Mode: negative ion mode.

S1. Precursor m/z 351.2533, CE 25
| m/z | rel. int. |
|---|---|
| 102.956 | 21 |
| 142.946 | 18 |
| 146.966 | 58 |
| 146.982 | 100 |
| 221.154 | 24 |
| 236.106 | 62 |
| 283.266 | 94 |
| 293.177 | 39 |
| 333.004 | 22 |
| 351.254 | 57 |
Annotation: Tentative composition C19H36NaO4-. This ion alone may not settle the call. Much of the strong signal is not assigned to this ion. The spectrum may be mixed. It comes off at 1199 s.

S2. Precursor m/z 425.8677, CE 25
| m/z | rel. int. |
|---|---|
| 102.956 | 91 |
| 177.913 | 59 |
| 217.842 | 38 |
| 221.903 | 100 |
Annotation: Reads as inorganic or metal-containing ion. It comes off at 1199 s.

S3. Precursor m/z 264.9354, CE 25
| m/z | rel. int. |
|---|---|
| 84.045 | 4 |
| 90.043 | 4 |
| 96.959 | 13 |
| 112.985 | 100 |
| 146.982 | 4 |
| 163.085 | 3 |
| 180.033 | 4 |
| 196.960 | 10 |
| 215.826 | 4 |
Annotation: Reads as inorganic or metal-containing ion. A better scan would help confirm this. The spectrum may be mixed. It comes off at 1200 s.

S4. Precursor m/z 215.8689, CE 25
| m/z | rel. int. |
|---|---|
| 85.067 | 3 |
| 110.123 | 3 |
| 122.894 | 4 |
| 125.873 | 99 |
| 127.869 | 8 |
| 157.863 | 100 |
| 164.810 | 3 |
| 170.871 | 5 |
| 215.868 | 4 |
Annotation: Reads as inorganic or metal-containing ion. It comes off at 1201 s.

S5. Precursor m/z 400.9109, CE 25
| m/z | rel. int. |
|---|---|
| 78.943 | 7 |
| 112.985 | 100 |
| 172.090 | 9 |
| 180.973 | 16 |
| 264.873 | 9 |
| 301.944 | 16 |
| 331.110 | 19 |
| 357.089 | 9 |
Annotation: Reads as inorganic or metal-containing ion. It comes off at 1201 s.

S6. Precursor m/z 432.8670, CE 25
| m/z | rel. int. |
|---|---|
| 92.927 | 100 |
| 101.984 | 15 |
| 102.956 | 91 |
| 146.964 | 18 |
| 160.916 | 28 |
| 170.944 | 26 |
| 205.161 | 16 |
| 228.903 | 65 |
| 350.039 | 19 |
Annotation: Reads as inorganic or metal-containing ion. It comes off at 1202 s.

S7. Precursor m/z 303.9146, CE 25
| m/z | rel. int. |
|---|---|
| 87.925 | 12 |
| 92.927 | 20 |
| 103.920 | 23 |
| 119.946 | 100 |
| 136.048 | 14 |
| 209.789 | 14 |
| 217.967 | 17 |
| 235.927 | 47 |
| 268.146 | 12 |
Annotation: Reads as inorganic or metal-containing ion. It comes off at 1203 s.

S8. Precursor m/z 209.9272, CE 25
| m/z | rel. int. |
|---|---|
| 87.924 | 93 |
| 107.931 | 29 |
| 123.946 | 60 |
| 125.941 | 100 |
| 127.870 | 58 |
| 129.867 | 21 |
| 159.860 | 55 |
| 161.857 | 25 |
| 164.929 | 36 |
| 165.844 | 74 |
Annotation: Reads as inorganic or metal-containing ion. It comes off at 1204 s.

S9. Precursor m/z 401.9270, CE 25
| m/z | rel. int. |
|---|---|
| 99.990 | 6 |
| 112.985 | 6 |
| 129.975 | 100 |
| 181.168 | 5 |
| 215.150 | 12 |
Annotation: Reads as inorganic or metal-containing ion. It comes off at 1205 s.

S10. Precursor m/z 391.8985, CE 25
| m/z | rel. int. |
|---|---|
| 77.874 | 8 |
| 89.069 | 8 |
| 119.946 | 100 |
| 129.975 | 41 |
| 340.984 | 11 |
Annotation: Reads as inorganic or metal-containing ion. A better scan would help confirm this. It comes off at 1205 s.

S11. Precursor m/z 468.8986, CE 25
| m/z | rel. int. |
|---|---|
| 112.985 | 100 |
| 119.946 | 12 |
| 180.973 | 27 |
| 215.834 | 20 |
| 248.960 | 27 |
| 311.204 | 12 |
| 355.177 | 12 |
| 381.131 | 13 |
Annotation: Probably not a sample metabolite as such: salt cluster ion, C7H3O10F6Na3K-. It comes off at 1205 s.

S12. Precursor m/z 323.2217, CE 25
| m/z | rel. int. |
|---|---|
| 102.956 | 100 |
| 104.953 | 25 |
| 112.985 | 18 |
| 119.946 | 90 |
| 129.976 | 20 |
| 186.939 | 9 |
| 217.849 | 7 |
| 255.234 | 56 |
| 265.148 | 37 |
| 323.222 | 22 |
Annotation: Tentative composition C17H32NaO4-. This ion alone may not settle the call. Much of the strong signal is not assigned to this ion. The spectrum may be mixed. It comes off at 1205 s.

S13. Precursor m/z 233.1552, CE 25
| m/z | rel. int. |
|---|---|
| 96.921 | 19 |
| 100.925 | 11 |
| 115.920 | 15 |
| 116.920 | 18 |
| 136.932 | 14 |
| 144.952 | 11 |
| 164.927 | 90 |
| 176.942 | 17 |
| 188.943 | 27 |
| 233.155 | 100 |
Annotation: Reads as inorganic or metal-containing ion. The spectrum may be mixed. It comes off at 1208 s.

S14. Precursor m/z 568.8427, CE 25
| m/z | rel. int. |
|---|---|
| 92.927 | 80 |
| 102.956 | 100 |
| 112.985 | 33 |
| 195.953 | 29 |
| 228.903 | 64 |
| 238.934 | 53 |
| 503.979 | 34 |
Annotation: Reads as inorganic or metal-containing ion. It comes off at 1209 s.

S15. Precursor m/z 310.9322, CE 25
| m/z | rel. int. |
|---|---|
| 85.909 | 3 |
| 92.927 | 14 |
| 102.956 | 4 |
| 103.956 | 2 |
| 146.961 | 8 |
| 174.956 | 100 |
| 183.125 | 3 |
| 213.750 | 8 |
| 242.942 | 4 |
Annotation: Reads as inorganic or metal-containing ion. The spectrum may be mixed. It comes off at 1210 s.

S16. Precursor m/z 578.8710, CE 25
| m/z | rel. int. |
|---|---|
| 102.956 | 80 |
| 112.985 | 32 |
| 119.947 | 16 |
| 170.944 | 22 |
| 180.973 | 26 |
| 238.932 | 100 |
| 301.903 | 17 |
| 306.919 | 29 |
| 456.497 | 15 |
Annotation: Reads as inorganic or metal-containing ion. It comes off at 1210 s.

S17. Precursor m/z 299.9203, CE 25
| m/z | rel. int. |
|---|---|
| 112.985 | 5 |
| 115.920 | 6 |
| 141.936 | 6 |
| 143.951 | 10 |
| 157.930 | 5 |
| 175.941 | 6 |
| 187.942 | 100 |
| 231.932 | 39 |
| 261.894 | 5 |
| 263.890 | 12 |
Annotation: Reads as inorganic or metal-containing ion. It comes off at 1210 s.

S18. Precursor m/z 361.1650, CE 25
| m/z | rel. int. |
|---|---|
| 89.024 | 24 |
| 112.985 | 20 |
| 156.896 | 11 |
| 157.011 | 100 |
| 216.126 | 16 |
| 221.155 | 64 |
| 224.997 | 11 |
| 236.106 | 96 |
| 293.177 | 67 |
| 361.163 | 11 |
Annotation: Tentative composition C18H26NaO6-. This ion alone may not settle the call. It comes off at 1211 s.
Peaks: 89.024 C3H5O3- | 221.155 C14H21O2- | 236.106 C13H16O4-• | 293.177 C17H25O4- | 361.163 C18H26NaO6- (precursor)

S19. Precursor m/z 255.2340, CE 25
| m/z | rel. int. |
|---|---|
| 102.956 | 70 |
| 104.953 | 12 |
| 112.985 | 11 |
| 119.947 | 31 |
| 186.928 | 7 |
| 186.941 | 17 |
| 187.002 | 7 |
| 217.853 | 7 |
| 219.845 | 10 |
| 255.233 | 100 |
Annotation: Composition C16H31O2-; not identified further. Much of the strong signal is not assigned to this ion. The spectrum may be mixed. It comes off at 1211 s.

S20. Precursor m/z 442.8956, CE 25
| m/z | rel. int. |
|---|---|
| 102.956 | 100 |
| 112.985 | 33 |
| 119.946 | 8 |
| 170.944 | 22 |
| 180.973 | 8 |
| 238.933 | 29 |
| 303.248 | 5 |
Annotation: Reads as inorganic or metal-containing ion. It comes off at 1211 s.

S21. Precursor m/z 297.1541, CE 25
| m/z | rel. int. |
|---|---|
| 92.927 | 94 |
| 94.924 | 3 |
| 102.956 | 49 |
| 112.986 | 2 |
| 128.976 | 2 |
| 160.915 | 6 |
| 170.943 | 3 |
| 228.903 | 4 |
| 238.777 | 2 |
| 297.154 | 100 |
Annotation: Reads as inorganic or metal-containing ion. The spectrum may be mixed. It comes off at 1214 s.

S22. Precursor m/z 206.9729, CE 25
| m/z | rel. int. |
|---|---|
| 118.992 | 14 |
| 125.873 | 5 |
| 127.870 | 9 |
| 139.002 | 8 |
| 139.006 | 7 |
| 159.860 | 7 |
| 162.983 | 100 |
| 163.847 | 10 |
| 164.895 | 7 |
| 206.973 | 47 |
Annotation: Reads as inorganic or metal-containing ion. It comes off at 1214 s.

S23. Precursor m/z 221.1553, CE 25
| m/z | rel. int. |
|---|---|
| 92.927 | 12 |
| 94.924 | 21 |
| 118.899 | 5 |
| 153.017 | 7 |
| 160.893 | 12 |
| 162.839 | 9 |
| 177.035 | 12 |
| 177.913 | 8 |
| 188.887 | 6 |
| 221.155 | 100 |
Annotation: Tentative composition C14H21O2-. The spectrum may be mixed. It comes off at 1215 s.

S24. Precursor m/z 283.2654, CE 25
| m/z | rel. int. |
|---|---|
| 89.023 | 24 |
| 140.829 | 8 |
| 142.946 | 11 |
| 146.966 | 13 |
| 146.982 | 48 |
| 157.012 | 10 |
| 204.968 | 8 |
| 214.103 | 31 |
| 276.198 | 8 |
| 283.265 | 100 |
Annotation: Tentative composition C18H35O2-. Much of the strong signal is not assigned to this ion. The spectrum may be mixed. It comes off at 1215 s.

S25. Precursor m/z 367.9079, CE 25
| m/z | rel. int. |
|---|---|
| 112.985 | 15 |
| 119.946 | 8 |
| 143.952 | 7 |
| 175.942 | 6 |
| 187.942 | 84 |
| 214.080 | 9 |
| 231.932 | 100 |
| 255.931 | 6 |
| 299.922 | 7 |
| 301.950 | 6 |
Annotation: Reads as inorganic or metal-containing ion. It comes off at 1216 s.

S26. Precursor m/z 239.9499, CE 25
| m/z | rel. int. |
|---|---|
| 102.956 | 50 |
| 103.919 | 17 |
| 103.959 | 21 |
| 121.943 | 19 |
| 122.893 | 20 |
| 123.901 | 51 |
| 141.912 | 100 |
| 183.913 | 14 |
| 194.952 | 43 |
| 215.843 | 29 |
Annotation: Reads as inorganic or metal-containing ion. It comes off at 1216 s.

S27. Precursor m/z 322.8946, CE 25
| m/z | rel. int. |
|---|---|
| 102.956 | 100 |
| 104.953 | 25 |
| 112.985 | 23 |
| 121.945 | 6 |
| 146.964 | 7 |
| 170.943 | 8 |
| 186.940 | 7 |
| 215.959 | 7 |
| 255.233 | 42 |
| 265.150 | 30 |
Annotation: Reads as inorganic or metal-containing ion. The spectrum may be mixed. It comes off at 1216 s.

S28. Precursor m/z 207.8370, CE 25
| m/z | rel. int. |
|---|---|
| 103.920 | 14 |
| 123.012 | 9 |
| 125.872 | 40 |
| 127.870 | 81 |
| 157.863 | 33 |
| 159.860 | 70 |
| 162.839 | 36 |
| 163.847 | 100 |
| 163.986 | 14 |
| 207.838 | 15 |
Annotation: Reads as inorganic or metal-containing ion. It comes off at 1217 s.

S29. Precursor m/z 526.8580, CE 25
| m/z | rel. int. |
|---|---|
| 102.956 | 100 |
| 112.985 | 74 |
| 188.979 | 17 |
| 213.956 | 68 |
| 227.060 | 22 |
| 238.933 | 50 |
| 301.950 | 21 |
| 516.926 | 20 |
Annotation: Reads as inorganic or metal-containing ion. A better scan would help confirm this. It comes off at 1219 s.

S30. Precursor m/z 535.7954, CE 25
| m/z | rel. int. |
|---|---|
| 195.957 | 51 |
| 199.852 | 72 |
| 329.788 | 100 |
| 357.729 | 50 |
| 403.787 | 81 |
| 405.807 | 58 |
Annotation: Reads as inorganic or metal-containing ion. A better scan would help confirm this. It comes off at 1220 s.

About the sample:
Sample origin: Homo sapiens
Mass spectrometer: ABI Sciex 6600 TripleTOF
Study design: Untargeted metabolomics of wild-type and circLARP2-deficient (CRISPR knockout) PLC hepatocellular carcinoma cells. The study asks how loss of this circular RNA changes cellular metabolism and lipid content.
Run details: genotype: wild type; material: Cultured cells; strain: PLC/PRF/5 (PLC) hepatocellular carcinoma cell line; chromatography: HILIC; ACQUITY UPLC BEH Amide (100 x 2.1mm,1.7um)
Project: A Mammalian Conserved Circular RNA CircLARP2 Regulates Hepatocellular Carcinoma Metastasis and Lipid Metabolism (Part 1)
